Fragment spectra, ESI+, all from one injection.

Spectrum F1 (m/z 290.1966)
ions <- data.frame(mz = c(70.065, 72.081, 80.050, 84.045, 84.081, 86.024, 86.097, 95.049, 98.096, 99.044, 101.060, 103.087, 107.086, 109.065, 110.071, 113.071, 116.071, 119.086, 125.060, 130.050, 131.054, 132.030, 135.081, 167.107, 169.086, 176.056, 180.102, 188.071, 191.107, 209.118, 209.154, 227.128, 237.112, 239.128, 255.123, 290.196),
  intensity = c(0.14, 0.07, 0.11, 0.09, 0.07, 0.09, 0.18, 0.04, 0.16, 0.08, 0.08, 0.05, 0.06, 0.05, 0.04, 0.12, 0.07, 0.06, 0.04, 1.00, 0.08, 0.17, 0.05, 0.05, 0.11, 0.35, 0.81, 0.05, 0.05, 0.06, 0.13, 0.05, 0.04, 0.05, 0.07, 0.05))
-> Ion formula probably C14H28NO5+. A better scan would help confirm this. (p = 0.69). RT 2.3 min.
Annotated peaks: 70.065 C4H8N+; 72.081 C4H10N+; 80.050 C5H6N+; 84.045 C4H6NO+; 84.081 C5H10N+; 86.024 C3H4NO2+; 86.097 C5H12N+; 95.049 C6H7O+; 98.096 C6H12N+; 99.044 C5H7O2+; 101.060 C5H9O2+; 107.086 C8H11+; 109.065 C7H9O+; 116.071 C5H10NO2+; 119.086 C9H11+; 125.060 C7H9O2+; 130.050 C5H8NO3+; 132.030 C4H6NO4+; 135.081 C9H11O+; 176.056 C6H10NO5+; 191.107 C12H15O2+ (loss of C2H13NO3); 209.118 C12H17O3+ (loss of C2H11NO2); 209.154 C13H21O2+ (loss of CH7NO3); 227.128 C12H19O4+ (loss of C2H9NO); 290.196 precursor

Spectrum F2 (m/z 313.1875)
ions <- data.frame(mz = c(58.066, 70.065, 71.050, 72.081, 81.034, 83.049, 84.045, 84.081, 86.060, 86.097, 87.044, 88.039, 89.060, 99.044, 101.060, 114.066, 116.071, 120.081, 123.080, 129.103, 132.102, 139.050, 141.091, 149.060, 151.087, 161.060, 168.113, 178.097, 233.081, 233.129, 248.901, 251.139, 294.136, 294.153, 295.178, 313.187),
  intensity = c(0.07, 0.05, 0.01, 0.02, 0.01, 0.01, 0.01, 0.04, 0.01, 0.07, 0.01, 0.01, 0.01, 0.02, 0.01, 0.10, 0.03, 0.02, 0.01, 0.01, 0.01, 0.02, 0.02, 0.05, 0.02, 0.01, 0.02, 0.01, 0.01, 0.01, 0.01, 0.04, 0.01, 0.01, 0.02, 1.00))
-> Ion formula probably C14H25N4O4+. (p = 0.55). RT 2.2 min.
Annotated peaks: 58.066 C3H8N+; 70.065 C4H8N+; 71.050 C4H7O+; 72.081 C4H10N+; 81.034 C5H5O+; 83.049 C5H7O+; 84.045 C4H6NO+; 84.081 C5H10N+; 86.060 C4H8NO+; 86.097 C5H12N+; 87.044 C4H7O2+; 88.039 C3H6NO2+; 99.044 C5H7O2+; 101.060 C5H9O2+; 114.066 C4H8N3O+; 120.081 C8H10N+; 123.080 C8H11O+; 129.103 C6H13N2O+; 132.102 C6H14NO2+; 139.050 C6H7N2O2+; 141.091 C8H13O2+; 149.060 C9H9O2+; 151.087 C8H11N2O+; 161.060 C10H9O2+; 168.113 C8H14N3O+; 178.097 C9H12N3O+; 233.129 C13H17N2O2+ (loss of CH8N2O2); 251.139 C13H19N2O3+ (loss of CH6N2O); 313.187 precursor

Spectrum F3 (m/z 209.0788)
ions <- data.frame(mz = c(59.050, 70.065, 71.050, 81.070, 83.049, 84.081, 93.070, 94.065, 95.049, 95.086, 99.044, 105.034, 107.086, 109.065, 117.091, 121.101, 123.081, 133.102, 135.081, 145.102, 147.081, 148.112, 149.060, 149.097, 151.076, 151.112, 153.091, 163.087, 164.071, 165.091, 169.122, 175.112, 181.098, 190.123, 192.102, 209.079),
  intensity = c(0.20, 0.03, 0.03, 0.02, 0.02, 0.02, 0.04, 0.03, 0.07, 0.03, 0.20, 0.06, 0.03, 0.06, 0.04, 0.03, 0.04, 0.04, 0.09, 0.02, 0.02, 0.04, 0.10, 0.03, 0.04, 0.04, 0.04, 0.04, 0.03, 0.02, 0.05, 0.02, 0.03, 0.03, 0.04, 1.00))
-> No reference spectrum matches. Formula: undetermined. By mass alone: 153.091 C9H13O2+, 123.081 C8H11O+, 117.091 C6H13O2+, 109.065 C7H9O+, 107.086 C8H11+, 99.044 C5H7O2+, 95.086 C7H11+, 95.049 C6H7O+, 93.070 C7H9+, 83.049 C5H7O+, 81.070 C6H9+, 71.050 C4H7O+, 70.065 C4H8N+, 59.050 C3H7O+. RT 2.2 min.

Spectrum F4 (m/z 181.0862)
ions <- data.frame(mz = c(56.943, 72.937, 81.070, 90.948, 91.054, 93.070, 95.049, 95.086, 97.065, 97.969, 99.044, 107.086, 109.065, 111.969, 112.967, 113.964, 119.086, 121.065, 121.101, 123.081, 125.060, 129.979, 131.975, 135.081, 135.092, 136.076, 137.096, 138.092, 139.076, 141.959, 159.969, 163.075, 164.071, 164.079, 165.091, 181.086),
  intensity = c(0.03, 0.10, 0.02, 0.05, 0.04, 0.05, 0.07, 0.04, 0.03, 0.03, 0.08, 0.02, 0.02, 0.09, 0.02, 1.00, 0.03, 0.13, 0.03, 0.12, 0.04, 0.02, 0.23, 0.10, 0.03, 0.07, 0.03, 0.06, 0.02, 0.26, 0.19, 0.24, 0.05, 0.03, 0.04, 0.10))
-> Ion formula probably C10H13O3+. Much of the strong signal is not assigned to this ion. RT 2.2 min.

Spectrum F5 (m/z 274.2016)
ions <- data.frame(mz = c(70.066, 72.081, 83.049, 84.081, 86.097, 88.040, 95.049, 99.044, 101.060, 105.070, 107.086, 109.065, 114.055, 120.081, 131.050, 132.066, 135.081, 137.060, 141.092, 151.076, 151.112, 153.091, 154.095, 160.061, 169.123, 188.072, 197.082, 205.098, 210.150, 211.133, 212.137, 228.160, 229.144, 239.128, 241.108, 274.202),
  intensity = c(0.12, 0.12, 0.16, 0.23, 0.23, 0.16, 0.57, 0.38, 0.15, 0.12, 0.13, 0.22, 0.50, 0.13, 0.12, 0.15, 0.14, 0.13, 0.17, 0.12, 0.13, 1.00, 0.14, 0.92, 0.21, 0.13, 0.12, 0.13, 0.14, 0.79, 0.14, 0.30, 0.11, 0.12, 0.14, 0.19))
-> Ion formula probably C14H28NO4+. A better scan would help confirm this. (p = 0.88). RT 2.3 min.
Annotated peaks: 70.066 C4H8N+; 72.081 C4H10N+; 83.049 C5H7O+; 84.081 C5H10N+; 86.097 C5H12N+; 88.040 C3H6NO2+; 95.049 C6H7O+; 99.044 C5H7O2+; 101.060 C5H9O2+; 105.070 C8H9+; 107.086 C8H11+; 109.065 C7H9O+; 114.055 C5H8NO2+; 120.081 C8H10N+; 131.050 C9H7O+; 132.066 C5H10NO3+; 135.081 C9H11O+; 137.060 C8H9O2+; 141.092 C8H13O2+; 160.061 C6H10NO4+; 169.123 C10H17O2+; 210.150 C12H20NO2+ (loss of C2H8O2); 211.133 C12H19O3+ (loss of C2H9NO); 228.160 C12H22NO3+ (loss of C2H6O); 229.144 C12H21O4+ (loss of C2H7N); 274.202 precursor

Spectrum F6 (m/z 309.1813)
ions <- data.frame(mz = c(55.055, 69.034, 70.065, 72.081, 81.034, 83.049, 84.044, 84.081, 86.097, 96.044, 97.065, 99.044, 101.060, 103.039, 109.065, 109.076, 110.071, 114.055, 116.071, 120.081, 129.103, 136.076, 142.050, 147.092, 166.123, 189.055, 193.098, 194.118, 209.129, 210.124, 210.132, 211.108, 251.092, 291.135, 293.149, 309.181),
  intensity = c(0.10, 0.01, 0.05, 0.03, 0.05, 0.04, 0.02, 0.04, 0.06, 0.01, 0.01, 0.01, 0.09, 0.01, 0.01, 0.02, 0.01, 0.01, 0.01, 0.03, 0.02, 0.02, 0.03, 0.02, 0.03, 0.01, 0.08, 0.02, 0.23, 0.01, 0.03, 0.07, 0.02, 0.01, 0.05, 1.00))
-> Ion C16H25N2O4+, likely [M+H]+ of C16H24N2O4; structure open. A better scan would help confirm this. (p = 0.78). RT 2.3 min.
Annotated peaks: 55.055 C4H7+; 69.034 C4H5O+; 70.065 C4H8N+; 72.081 C4H10N+; 81.034 C5H5O+; 83.049 C5H7O+; 84.044 C4H6NO+; 84.081 C5H10N+; 86.097 C5H12N+; 96.044 C5H6NO+; 97.065 C6H9O+; 99.044 C5H7O2+; 101.060 C5H9O2+; 103.039 C4H7O3+; 109.065 C7H9O+; 109.076 C6H9N2+; 114.055 C5H8NO2+; 116.071 C5H10NO2+; 120.081 C8H10N+; 129.103 C6H13N2O+; 136.076 C8H10NO+; 142.050 C6H8NO3+; 147.092 C9H11N2+; 166.123 C10H16NO+; 193.098 C10H13N2O2+; 194.118 C11H16NO2+; 209.129 C11H17N2O2+; 211.108 C10H15N2O3+ (loss of C6H10O); 293.149 C15H21N2O4+ (loss of CH4); 309.181 precursor

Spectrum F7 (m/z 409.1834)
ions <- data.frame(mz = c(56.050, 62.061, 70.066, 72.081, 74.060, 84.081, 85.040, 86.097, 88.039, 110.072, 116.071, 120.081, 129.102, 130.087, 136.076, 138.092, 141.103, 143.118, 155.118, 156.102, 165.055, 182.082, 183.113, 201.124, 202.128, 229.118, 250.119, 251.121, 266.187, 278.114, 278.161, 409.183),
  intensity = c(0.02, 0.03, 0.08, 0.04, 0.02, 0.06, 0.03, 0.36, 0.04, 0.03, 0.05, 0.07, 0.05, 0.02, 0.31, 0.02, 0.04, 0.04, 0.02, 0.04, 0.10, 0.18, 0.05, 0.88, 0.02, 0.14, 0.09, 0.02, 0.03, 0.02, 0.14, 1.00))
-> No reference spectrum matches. Tentative formulas, best first: C17H25N6O6+ 0.37. By mass alone: 141.103 C7H13N2O+, 136.076 C8H10NO+, 129.102 C6H13N2O+, 120.081 C8H10N+, 116.071 C5H10NO2+, 86.097 C5H12N+, 84.081 C5H10N+, 70.066 C4H8N+. Commonly read as 136.076 (tyrosine immonium), 86.097 (leucine or isoleucine immonium), though other structures fit. RT 2.3 min.

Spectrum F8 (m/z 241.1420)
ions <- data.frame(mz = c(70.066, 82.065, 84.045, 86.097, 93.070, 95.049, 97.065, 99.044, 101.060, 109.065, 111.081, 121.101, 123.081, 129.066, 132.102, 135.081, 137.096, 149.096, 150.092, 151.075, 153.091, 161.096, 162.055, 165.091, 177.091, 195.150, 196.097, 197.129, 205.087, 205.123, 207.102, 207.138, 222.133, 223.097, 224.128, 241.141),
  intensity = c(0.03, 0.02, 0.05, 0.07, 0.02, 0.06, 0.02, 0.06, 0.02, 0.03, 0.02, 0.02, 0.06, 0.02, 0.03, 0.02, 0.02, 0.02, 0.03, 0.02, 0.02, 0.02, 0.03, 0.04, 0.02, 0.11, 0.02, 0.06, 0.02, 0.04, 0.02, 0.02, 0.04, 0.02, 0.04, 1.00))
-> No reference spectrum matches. Formula: undetermined. By mass alone: 165.091 C10H13O2+, 153.091 C9H13O2+, 151.075 C9H11O2+, 149.096 C10H13O+, 137.096 C9H13O+, 135.081 C9H11O+, 132.102 C6H14NO2+, 123.081 C8H11O+, 121.101 C9H13+, 111.081 C7H11O+, 109.065 C7H9O+, 101.060 C5H9O2+, 99.044 C5H7O2+, 97.065 C6H9O+, 95.049 C6H7O+, 93.070 C7H9+, 86.097 C5H12N+, 82.065 C5H8N+, 70.066 C4H8N+. Commonly read as 86.097 (leucine or isoleucine immonium), 70.066 (proline immonium), though other structures fit. RT 2.3 min.

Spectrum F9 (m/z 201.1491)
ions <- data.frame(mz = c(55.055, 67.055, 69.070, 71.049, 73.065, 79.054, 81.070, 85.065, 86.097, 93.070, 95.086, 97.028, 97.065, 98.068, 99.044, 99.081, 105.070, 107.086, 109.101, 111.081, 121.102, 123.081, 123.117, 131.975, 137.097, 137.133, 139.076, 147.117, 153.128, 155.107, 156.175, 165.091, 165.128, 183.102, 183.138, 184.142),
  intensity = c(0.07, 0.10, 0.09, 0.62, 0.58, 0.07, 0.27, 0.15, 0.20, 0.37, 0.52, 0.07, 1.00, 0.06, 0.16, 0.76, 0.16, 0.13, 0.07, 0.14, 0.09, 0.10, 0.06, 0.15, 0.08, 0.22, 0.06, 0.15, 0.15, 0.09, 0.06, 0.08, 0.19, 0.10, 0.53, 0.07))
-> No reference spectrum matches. Formula: undetermined. Neutral losses: H2O to 183.138, 2 H2O to 165.128, 3 H2O to 147.117, CH2O2 + H2O to 137.133. By mass alone: 155.107 C9H15O2+, 153.128 C10H17O+, 137.133 C10H17+, 123.117 C9H15+, 111.081 C7H11O+, 109.101 C8H13+, 99.081 C6H11O+, 99.044 C5H7O2+, 97.065 C6H9O+, 95.086 C7H11+, 85.065 C5H9O+, 81.070 C6H9+, 73.065 C4H9O+, 71.049 C4H7O+, 69.070 C5H9+, 67.055 C5H7+, 55.055 C4H7+. RT 2.3 min.

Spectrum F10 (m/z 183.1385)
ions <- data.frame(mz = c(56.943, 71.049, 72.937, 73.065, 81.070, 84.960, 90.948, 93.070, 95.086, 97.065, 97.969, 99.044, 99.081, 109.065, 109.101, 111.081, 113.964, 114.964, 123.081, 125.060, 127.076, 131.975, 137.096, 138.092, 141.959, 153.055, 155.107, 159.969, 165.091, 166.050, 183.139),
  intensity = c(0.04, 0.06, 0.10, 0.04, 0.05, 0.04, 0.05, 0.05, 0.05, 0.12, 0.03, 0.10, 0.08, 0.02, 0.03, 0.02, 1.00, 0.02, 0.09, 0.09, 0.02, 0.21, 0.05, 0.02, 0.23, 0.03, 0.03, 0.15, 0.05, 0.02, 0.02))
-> Composition C11H19O2+; not identified further. A better scan would help confirm this. Much of the strong signal is not assigned to this ion. RT 2.3 min.

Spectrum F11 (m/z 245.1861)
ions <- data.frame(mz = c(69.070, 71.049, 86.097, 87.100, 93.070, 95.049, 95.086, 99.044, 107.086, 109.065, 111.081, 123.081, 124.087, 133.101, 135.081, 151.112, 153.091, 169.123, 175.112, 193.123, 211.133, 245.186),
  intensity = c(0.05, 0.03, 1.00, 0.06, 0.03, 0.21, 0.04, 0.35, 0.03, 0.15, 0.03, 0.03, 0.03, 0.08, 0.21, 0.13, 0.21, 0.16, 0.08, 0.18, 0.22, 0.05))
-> [M+H]+ of C12H24N2O3; a weak lead is Leucylleucine, CC(C)CC(N)C(=O)NC(CC(C)C)C(=O)O or something close to it. Likely class: Carboxylic acids and derivatives. (p = 0.63). RT 2.2 min.
Candidates for C12H24N2O3 [M+H]+, with the chance of each: H-Leu-Ile-OH, CCC(C)C(NC(=O)C(N)CC(C)C)C(=O)O, p=6%; Leucylleucine, CC(C)CC(N)C(=O)NC(CC(C)C)C(=O)O, p=5%; other, p=89%
Annotated peaks: 69.070 C5H9+; 86.097 C5H12N+; 95.049 C6H7O+; 95.086 C7H11+; 99.044 C5H7O2+; 109.065 C7H9O+; 133.101 C10H13+; 135.081 C9H11O+; 151.112 C10H15O+ (loss of C2H10N2O2); 153.091 C9H13O2+ (loss of C3H12N2O); 169.123 C10H17O2+ (loss of C2H8N2O); 245.186 precursor

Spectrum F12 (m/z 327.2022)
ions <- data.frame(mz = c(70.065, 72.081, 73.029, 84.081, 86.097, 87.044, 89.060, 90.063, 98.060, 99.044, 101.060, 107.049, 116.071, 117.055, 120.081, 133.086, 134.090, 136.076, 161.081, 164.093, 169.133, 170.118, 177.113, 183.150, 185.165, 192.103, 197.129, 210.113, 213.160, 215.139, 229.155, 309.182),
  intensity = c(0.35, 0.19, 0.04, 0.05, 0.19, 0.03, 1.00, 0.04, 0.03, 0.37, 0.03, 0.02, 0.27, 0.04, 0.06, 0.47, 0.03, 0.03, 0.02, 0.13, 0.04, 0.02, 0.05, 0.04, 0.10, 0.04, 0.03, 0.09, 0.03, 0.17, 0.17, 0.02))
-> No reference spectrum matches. Formula: undetermined. By mass alone: 164.093 C7H10N5+, 133.086 C6H13O3+, 120.081 C8H10N+, 116.071 C5H10NO2+, 99.044 C5H7O2+, 89.060 C4H9O2+, 86.097 C5H12N+, 84.081 C5H10N+, 72.081 C4H10N+, 70.065 C4H8N+. Commonly read as 133.086 (polyethylene glycol unit), 89.060 (polyethylene glycol unit), 86.097 (leucine or isoleucine immonium), though other structures fit. RT 2.2 min.

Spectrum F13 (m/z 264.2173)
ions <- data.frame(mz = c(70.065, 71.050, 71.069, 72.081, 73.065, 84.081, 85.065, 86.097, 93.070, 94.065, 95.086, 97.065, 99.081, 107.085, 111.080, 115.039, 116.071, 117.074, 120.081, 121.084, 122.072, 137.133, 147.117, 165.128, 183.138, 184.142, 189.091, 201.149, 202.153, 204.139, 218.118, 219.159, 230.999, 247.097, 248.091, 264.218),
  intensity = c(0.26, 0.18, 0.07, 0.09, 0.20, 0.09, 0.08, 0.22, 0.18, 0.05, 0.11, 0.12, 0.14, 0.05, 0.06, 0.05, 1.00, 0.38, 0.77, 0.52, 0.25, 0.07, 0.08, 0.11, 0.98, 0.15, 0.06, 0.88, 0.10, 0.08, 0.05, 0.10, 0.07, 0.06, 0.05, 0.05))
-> Ion formula probably C13H30NO4+. (p = 0.81). RT 2.3 min.
Annotated peaks: 71.050 C4H7O+; 73.065 C4H9O+; 85.065 C5H9O+; 93.070 C7H9+; 95.086 C7H11+; 97.065 C6H9O+; 99.081 C6H11O+; 107.085 C8H11+; 111.080 C7H11O+; 115.039 C5H7O3+; 137.133 C10H17+; 147.117 C11H15+; 165.128 C11H17O+ (loss of C2H13NO3); 183.138 C11H19O2+ (loss of C2H11NO2); 201.149 C11H21O3+ (loss of C2H9NO); 219.159 C11H23O4+ (loss of C2H7N); 264.218 precursor

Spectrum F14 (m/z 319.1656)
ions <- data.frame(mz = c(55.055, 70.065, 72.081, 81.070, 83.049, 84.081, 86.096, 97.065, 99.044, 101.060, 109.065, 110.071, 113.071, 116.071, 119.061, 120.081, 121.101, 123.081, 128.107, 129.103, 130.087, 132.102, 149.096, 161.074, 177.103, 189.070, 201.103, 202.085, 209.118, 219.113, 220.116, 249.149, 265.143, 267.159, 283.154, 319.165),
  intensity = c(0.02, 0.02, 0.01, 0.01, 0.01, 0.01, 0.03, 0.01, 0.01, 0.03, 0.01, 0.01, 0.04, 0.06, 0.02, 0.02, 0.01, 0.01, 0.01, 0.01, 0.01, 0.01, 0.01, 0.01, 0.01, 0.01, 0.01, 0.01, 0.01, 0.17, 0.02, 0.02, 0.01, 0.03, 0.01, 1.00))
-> Ion C17H23N2O4+, likely [M+H]+ of C17H22N2O4; structure open. A better scan would help confirm this. (p = 0.74). RT 2.3 min.
Annotated peaks: 55.055 C4H7+; 70.065 C4H8N+; 72.081 C4H10N+; 83.049 C5H7O+; 84.081 C5H10N+; 86.096 C5H12N+; 99.044 C5H7O2+; 101.060 C5H9O2+; 113.071 C5H9N2O+; 116.071 C5H10NO2+; 119.061 C7H7N2+; 120.081 C8H10N+; 130.087 C6H12NO2+; 132.102 C6H14NO2+; 177.103 C10H13N2O+; 189.070 C15H9+; 209.118 C12H17O3+; 219.113 C12H15N2O2+; 249.149 C15H21O3+ (loss of C2H2N2O); 265.143 C15H21O4+ (loss of C2H2N2); 319.165 precursor

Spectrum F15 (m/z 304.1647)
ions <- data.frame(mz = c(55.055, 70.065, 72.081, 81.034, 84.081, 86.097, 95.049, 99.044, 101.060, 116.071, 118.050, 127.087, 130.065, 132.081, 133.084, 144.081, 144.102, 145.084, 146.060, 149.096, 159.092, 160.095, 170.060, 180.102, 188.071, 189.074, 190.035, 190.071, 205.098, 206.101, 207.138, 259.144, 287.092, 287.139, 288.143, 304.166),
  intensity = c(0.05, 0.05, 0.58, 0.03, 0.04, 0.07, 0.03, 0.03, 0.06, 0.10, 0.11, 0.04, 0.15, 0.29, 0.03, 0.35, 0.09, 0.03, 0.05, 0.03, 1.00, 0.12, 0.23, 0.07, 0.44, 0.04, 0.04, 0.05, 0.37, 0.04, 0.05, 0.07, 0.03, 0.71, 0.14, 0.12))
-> [M+H]+ of C16H21N3O3; probably Val-trp, CC(C)C(N)C(=O)NC(Cc1c[nH]c2ccccc12)C(=O)O or a near isomer. Likely class: Carboxylic acids and derivatives. (p = 0.72). RT 2.3 min.
Candidates for C16H21N3O3 [M+H]+, with the chance of each: Val-trp, CC(C)C(N)C(=O)NC(Cc1c[nH]c2ccccc12)C(=O)O, p=72%; tryptophylvaline, CC(C)C(NC(=O)C(N)Cc1c[nH]c2ccccc12)C(=O)O, p=4%; 2-(2-aminopentanoylamino)-3-(1H-indol-3-yl)propanoic acid, CCCC(N)C(=O)NC(Cc1c[nH]c2ccccc12)C(=O)O, p=3%; other, p=21%
Annotated peaks: 55.055 C4H7+; 70.065 C4H8N+; 72.081 C4H10N+; 86.097 C5H12N+; 101.060 C5H9O2+; 116.071 C5H10NO2+; 118.050 C4H8NO3+; 130.065 C9H8N+; 132.081 C9H10N+; 144.081 C10H10N+; 144.102 C7H14NO2+; 146.060 C9H8NO+; 159.092 C10H11N2+; 170.060 C11H8NO+; 180.102 C10H14NO2+; 188.071 C11H10NO2+; 205.098 C11H13N2O2+ (loss of C5H9NO); 207.138 C13H19O2+ (loss of C3H3N3O); 259.144 C15H19N2O2+ (loss of CH3NO); 287.139 C16H19N2O3+ (loss of NH3); 304.166 precursor
